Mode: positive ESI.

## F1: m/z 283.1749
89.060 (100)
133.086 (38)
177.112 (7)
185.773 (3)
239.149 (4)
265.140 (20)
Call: Likely Hexaethylene glycol, OCCOCCOCCOCCOCCOCCO (C12H26O7, [M+H]+). Class: Organooxygen compounds. RT = 1.4 min.
Candidates for C12H26O7 [M+H]+, with the chance of each: Hexaethylene glycol, OCCOCCOCCOCCOCCOCCO (0.82); not listed (0.18)
Annotated peaks: 89.060 C4H9O2+ (loss of C8H18O5); 133.086 C6H13O3+ (loss of C6H14O4); 177.112 C8H17O4+ (loss of C4H10O3)

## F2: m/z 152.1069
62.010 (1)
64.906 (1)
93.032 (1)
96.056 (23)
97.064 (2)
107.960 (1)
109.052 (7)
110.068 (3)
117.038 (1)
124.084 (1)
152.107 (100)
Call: Tentative composition C9H14NO+. RT = 1.5 min

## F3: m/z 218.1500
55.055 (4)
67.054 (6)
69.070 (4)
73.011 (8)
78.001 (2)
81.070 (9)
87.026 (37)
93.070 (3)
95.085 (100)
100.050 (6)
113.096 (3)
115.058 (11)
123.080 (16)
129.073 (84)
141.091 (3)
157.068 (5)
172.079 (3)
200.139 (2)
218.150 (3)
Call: Tentative composition C9H20N3O3+. RT = 1.5 min

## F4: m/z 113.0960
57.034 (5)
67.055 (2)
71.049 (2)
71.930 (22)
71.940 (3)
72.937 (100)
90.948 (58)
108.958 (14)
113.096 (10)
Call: Tentative composition C7H13O+. Much of the strong signal is not assigned to this ion. RT = 1.5 min

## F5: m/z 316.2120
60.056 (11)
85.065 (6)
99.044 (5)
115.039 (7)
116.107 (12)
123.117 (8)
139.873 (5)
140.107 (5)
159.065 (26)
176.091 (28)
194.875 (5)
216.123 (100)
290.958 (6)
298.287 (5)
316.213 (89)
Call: Tentatively COC(=O)CCC(=O)OCCN1C(C)(C)CC(O)CC1(C)C (C16H29NO5, [M+H]+). RT = 1.5 min.
Candidates for C16H29NO5 [M+H]+, with the chance of each: COC(=O)CCC(=O)OCCN1C(C)(C)CC(O)CC1(C)C (0.63); C=C(CC(=O)OC)OOCCN1C(C)(C)CC(O)CC1(C)C (0.06); COC(=O)CCC(=O)OCCN1C(C)(C)CCC(O)C1(C)C (0.03); not listed (0.28)
Annotated peaks: 85.065 C5H9O+; 99.044 C5H7O2+; 115.039 C5H7O3+; 116.107 C6H14NO+; 123.117 C9H15+ (loss of C7H15NO5); 140.107 C8H14NO+ (loss of C8H16O4); 159.065 C7H11O4+ (loss of C9H19NO); 176.091 C7H14NO4+ (loss of C9H16O); 216.123 C10H18NO4+ (loss of C6H12O); 316.213 C16H30NO5+ precursor

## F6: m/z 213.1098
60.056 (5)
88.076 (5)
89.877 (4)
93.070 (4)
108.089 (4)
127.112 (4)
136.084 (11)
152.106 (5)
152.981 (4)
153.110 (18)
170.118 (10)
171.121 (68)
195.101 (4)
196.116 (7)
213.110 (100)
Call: By mass alone: 88.076 C4H10NO+. RT = 1.6 min

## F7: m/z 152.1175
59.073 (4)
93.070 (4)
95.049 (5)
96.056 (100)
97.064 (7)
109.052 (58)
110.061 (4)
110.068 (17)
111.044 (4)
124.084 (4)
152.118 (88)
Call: Mass differences fit C4H8 to 96.056. By mass alone: 96.056 C4H6N3+. RT = 1.6 min

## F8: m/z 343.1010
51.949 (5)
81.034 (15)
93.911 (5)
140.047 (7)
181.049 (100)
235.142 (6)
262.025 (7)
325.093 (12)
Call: [M+H-H2O]+ of C15H20O10; a weak lead is COc1cc(C(=O)OCC2OC(O)C(O)C(O)C2O)cc(OC)c1O or something close to it. Class: Tannins. RT = 1.6 min.
Candidates for C15H20O10 [M+H-H2O]+, with the chance of each: COc1cc(C(=O)OCC2OC(O)C(O)C(O)C2O)cc(OC)c1O (0.34); Benzoic acid + 1O, 2MeO, O-Hex, COc1cc(C(=O)OC2OC(CO)C(O)C(O)C2O)cc(OC)c1O (0.05); not listed (0.61)
Annotated peaks: 81.034 C5H5O+; 181.049 C9H9O4+ (loss of C6H10O5)

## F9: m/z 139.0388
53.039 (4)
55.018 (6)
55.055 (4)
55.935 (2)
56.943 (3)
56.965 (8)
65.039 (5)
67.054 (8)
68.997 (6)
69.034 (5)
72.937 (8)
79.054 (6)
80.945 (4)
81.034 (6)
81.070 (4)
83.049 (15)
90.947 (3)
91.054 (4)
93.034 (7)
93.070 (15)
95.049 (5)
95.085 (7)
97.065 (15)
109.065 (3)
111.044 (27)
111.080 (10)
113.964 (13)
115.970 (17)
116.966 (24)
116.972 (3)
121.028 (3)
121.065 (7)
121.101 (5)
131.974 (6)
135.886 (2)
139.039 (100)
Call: Ion C7H7O3+, likely [M+H]+ of C7H6O3; structure open. RT = 1.6 min

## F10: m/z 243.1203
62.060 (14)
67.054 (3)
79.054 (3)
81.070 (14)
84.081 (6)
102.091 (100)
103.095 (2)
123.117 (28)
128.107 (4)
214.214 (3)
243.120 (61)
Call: By mass alone: 102.091 C5H12NO+, 84.081 C5H10N+, 81.070 C6H9+, 62.060 C2H8NO+. RT = 1.6 min

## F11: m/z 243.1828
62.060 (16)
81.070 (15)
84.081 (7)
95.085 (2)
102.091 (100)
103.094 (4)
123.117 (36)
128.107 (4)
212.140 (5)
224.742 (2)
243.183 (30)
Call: By mass alone: 123.117 C9H15+, 102.091 C5H12NO+, 84.081 C5H10N+, 81.070 C6H9+, 62.060 C2H8NO+. RT = 1.6 min

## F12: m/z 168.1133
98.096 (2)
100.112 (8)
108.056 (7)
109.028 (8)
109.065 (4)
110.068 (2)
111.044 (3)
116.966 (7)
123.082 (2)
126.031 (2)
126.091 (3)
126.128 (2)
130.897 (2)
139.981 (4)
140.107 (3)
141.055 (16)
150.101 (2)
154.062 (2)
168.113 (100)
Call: Tentative composition C8H14N3O+. Another ion of the same compound would help confirm this. RT = 1.6 min

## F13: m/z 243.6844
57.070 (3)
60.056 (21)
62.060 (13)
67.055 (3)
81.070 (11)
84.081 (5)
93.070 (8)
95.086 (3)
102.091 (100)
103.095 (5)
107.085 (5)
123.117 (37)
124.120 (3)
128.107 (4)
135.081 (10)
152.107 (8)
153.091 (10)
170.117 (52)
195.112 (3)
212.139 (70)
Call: No annotation. RT = 1.7 min

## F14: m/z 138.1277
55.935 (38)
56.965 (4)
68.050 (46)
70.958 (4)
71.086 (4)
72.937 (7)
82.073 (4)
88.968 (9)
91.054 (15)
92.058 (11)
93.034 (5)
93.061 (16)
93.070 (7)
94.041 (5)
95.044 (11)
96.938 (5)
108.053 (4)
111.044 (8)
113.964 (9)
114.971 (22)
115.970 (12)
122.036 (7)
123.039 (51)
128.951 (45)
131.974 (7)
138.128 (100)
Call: Tentative composition C9H16N+. RT = 1.7 min

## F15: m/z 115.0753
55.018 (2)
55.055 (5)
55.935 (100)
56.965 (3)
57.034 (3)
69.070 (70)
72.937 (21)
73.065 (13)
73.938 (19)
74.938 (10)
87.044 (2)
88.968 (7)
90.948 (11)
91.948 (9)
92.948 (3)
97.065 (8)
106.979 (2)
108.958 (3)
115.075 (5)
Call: Ion C6H11O2+, likely [M+H]+ of C6H10O2; structure open. Much of the strong signal is not assigned to this ion. RT = 1.7 min

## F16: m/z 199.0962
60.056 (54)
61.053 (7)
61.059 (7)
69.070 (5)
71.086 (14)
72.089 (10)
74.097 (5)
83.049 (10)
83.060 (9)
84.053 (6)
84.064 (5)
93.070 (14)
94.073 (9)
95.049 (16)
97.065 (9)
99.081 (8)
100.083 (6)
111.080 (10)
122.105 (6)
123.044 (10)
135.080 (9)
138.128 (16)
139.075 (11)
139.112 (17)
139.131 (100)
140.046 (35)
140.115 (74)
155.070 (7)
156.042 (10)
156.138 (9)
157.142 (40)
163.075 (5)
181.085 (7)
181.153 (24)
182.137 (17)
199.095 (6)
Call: Ion C10H15O4+, likely [M+H]+ of C10H14O4; structure open. Much of the strong signal is not assigned to this ion. RT = 1.7 min

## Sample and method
Source given for the study: environmental samples
Mass spectrometer: Q Exactive
Method: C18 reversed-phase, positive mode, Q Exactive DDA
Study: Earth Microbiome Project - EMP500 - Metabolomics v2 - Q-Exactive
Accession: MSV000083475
